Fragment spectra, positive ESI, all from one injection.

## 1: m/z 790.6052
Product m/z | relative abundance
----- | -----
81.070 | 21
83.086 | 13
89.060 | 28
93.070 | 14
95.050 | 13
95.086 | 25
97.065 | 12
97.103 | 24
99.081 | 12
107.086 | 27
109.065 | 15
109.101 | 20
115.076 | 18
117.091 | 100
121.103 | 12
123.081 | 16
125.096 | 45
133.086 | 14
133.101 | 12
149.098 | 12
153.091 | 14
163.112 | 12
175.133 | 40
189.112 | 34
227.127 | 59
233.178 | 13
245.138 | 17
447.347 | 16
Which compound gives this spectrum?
Low-mass fragments fit 117.091 C6H13O2+, 115.076 C6H11O2+, 109.101 C8H13+, 109.065 C7H9O+, 107.086 C8H11+, 95.086 C7H11+, 89.060 C4H9O2+, 81.070 C6H9+. Possible markers: 89.060 (polyethylene glycol unit). Retention 309 s.

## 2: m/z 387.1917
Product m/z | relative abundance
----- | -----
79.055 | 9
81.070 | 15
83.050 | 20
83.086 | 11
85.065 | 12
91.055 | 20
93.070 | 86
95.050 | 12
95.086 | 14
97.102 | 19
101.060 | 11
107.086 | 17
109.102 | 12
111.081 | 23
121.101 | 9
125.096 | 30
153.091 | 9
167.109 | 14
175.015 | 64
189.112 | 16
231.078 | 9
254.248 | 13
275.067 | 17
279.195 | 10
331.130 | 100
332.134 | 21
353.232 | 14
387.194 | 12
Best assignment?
Losses from the precursor: C4H8 to 331.130. Ion formula probably C21H27N2O5+. Estimated probability 0.59. Retention 290 s.

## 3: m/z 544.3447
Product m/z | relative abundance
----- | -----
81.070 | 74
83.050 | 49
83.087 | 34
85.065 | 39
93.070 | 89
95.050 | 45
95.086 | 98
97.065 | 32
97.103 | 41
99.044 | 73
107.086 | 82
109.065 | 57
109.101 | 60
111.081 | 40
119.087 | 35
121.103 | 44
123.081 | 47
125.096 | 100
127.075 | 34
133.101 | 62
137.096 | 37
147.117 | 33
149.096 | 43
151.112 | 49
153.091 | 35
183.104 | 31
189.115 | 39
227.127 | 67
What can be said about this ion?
Low-mass fragments fit 133.101 C10H13+, 109.101 C8H13+, 109.065 C7H9O+, 107.086 C8H11+, 99.044 C5H7O2+, 95.086 C7H11+, 93.070 C7H9+, 81.070 C6H9+. Formula candidates: C32H50NO4S+ 0.21. Retention 299 s.

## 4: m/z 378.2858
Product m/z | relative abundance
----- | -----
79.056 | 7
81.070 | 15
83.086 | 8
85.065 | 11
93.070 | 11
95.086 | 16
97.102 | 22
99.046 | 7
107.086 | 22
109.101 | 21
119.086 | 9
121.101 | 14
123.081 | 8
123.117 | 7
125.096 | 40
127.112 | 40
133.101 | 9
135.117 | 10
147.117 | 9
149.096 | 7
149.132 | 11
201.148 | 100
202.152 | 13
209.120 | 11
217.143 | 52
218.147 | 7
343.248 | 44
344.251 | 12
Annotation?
Losses from the precursor: H2O + NH3 to 343.248. Ion formula probably C19H40NO6+. Retention 299 s.

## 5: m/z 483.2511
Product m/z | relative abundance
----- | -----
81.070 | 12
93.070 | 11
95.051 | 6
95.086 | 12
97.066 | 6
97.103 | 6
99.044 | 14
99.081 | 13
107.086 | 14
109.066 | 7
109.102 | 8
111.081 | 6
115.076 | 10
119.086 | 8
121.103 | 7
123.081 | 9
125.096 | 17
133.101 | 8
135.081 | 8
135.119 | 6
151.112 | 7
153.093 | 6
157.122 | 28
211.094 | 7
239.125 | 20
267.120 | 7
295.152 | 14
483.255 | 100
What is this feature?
Low-mass fragments fit 157.122 C9H17O2+, 115.076 C6H11O2+, 107.086 C8H11+, 99.081 C6H11O+, 99.044 C5H7O2+, 95.086 C7H11+, 93.070 C7H9+, 81.070 C6H9+. Retention 292 s.

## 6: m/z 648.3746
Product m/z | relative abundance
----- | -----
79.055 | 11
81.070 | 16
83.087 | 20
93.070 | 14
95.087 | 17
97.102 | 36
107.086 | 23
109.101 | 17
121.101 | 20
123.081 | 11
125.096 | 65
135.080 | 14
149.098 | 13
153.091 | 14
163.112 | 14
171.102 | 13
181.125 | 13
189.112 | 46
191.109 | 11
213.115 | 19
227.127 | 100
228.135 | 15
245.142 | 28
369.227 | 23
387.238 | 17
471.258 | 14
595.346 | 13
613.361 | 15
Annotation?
Low-mass fragments fit 163.112 C11H15O+, 135.080 C9H11O+, 121.101 C9H13+, 109.101 C8H13+, 107.086 C8H11+, 97.102 C7H13+, 93.070 C7H9+, 81.070 C6H9+. Formula candidates: C35H54NO10+ 0.60. Retention 291 s.

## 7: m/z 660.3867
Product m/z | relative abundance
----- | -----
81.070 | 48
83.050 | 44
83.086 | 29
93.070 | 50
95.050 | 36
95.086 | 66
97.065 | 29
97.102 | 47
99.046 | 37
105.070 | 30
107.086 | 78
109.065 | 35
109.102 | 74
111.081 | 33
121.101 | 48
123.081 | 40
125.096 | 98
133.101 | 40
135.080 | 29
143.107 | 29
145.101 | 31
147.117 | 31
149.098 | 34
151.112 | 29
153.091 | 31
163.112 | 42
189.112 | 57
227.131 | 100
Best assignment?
Low-mass fragments fit 121.101 C9H13+, 109.102 C8H13+, 107.086 C8H11+, 97.102 C7H13+, 95.086 C7H11+, 93.070 C7H9+, 83.050 C5H7O+, 81.070 C6H9+. Formula candidates: C33H59NO10P+ 0.30. Retention 301 s.

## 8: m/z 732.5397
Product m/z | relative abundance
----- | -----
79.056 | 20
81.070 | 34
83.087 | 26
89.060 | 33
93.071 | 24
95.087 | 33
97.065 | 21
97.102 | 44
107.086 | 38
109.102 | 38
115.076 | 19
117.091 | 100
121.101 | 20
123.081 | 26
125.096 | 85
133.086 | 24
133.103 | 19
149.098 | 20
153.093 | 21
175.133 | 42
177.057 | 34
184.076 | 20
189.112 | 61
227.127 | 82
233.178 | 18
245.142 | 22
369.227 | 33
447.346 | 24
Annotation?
Low-mass fragments fit 133.086 C6H13O3+, 117.091 C6H13O2+, 109.102 C8H13+, 107.086 C8H11+, 97.102 C7H13+, 97.065 C6H9O+, 89.060 C4H9O2+, 81.070 C6H9+. Possible markers: 133.086 (polyethylene glycol unit), 89.060 (polyethylene glycol unit). Retention 301 s.

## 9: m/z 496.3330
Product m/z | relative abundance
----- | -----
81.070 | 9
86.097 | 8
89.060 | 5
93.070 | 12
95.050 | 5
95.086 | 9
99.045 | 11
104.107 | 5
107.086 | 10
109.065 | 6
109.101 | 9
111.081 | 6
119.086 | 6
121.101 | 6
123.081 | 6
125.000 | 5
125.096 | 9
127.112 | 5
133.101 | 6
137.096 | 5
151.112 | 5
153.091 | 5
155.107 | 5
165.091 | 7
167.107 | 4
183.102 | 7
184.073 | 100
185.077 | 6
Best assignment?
Low-mass fragments fit 133.101 C10H13+, 109.101 C8H13+, 107.086 C8H11+, 99.045 C5H7O2+, 95.086 C7H11+, 93.070 C7H9+, 86.097 C5H12N+, 81.070 C6H9+. Retention 309 s.

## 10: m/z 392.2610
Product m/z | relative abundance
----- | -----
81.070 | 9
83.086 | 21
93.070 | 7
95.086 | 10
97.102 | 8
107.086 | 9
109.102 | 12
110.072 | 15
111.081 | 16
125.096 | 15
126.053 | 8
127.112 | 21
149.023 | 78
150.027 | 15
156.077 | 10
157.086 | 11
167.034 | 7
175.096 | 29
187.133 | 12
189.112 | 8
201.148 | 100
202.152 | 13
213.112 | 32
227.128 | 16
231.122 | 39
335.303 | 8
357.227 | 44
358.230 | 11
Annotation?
Low-mass fragments fit 157.086 C8H13O3+, 156.077 C6H10N3O2+, 127.112 C8H15O+, 111.081 C7H11O+, 110.072 C5H8N3+, 109.102 C8H13+, 95.086 C7H11+, 83.086 C6H11+. Retention 295 s.

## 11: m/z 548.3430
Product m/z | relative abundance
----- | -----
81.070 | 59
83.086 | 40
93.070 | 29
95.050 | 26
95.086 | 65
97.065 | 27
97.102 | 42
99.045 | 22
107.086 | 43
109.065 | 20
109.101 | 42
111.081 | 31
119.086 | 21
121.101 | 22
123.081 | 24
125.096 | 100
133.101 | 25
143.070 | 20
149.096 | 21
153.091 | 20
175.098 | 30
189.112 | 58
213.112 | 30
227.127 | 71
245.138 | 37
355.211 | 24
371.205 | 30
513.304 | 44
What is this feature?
Low-mass fragments fit 111.081 C7H11O+, 109.101 C8H13+, 107.086 C8H11+, 97.102 C7H13+, 95.086 C7H11+, 93.070 C7H9+, 83.086 C6H11+, 81.070 C6H9+. Formula candidates: C27H50NO10+ 0.75. Retention 289 s.

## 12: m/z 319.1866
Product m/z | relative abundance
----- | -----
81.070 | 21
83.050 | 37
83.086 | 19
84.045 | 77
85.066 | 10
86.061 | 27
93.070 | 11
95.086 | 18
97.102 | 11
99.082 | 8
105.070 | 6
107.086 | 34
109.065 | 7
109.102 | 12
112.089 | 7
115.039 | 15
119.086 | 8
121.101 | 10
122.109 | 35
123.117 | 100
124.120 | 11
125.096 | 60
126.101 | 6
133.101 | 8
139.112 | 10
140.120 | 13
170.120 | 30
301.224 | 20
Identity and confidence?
Low-mass fragments fit 123.117 C9H15+, 107.086 C8H11+, 95.086 C7H11+, 86.061 C4H8NO+, 84.045 C4H6NO+, 83.086 C6H11+, 83.050 C5H7O+, 81.070 C6H9+. Possible markers: 84.045 (glutamate or glutamine fragment). Formula candidates: C14H27N2O6+ 0.35. Retention 297 s.

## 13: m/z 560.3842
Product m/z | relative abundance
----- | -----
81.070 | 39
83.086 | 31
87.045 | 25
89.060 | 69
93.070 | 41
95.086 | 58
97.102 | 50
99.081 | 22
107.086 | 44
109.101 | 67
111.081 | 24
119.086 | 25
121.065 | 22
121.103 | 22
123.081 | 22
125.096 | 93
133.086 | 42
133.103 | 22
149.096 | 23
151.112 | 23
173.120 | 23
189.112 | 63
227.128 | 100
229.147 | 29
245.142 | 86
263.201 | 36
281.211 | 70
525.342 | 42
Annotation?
Low-mass fragments fit 133.086 C6H13O3+, 109.101 C8H13+, 107.086 C8H11+, 97.102 C7H13+, 95.086 C7H11+, 93.070 C7H9+, 89.060 C4H9O2+, 81.070 C6H9+. Possible markers: 133.086 (polyethylene glycol unit), 89.060 (polyethylene glycol unit). Retention 311 s.

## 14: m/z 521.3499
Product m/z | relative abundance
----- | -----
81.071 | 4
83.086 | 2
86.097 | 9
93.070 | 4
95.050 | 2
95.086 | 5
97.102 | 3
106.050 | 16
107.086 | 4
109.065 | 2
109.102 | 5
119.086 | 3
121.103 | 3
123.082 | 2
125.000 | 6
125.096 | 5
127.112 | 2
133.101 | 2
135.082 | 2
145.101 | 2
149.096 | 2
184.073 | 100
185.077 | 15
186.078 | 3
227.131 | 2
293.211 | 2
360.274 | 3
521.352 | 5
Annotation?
Low-mass fragments fit 109.102 C8H13+, 106.050 C3H8NO3+, 95.086 C7H11+, 86.097 C5H12N+. Retention 302 s.

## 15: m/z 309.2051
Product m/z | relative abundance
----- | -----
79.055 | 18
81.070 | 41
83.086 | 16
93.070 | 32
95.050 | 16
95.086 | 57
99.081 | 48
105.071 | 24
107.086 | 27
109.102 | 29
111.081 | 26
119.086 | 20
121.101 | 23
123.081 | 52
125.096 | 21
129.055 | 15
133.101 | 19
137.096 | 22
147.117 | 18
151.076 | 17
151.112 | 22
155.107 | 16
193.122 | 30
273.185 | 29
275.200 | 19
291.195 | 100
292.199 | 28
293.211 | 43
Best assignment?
Losses from the precursor: H2O to 291.195, 2 H2O to 273.185. Tentatively the lipid FA 18:4;O2 (C18H28O4, [M+H]+). Estimated probability 0.56. Retention 301 s.

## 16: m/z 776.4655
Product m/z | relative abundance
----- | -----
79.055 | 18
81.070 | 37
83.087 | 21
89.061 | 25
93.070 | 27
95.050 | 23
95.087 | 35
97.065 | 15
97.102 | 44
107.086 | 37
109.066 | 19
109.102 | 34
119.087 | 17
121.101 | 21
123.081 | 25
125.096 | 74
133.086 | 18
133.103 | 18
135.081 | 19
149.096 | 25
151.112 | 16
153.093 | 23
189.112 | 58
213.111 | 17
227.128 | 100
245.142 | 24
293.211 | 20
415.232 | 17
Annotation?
Low-mass fragments fit 149.096 C10H13O+, 121.101 C9H13+, 109.102 C8H13+, 107.086 C8H11+, 97.102 C7H13+, 95.050 C6H7O+, 93.070 C7H9+, 81.070 C6H9+. Retention 303 s.

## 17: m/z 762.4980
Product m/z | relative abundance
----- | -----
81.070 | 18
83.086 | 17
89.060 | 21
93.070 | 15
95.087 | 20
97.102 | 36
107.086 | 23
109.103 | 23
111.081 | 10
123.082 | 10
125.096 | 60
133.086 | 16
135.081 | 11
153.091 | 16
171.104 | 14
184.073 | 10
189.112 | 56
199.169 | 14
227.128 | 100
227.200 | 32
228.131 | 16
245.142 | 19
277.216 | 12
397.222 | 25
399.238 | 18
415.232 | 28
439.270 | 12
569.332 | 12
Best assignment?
Likely formula C39H68O13 ([M+NH4]+, ion C39H72NO13+). Estimated probability 0.72. Retention 305 s.

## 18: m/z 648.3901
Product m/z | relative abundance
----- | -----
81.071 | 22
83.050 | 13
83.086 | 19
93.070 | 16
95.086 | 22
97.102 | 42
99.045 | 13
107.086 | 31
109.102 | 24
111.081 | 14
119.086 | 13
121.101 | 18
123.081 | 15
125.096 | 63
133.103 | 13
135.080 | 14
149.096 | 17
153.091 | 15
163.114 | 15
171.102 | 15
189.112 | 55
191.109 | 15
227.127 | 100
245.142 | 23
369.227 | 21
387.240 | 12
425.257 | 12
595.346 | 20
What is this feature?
Low-mass fragments fit 149.096 C10H13O+, 121.101 C9H13+, 109.102 C8H13+, 107.086 C8H11+, 97.102 C7H13+, 95.086 C7H11+, 83.086 C6H11+, 81.071 C6H9+. Formula candidates: C39H54NO7+ 0.57. Retention 293 s.

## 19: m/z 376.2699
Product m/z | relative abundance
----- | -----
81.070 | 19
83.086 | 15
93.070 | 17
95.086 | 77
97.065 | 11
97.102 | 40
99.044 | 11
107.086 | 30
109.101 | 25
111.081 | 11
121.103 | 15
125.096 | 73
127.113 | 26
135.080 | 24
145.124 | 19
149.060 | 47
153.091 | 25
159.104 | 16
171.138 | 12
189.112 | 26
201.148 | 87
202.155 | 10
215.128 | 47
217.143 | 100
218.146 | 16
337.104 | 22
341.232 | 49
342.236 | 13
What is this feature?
Likely formula C19H34O6 ([M+NH4]+, ion C19H38NO6+). Estimated probability 0.78. Retention 311 s.

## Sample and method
Organism or sample type: Homo sapiens
Mass spectrometer: Q Exactive
Preparation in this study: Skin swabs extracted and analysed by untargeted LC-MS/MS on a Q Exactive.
Material: skin swab
Study: MS Person Group 2
Tags: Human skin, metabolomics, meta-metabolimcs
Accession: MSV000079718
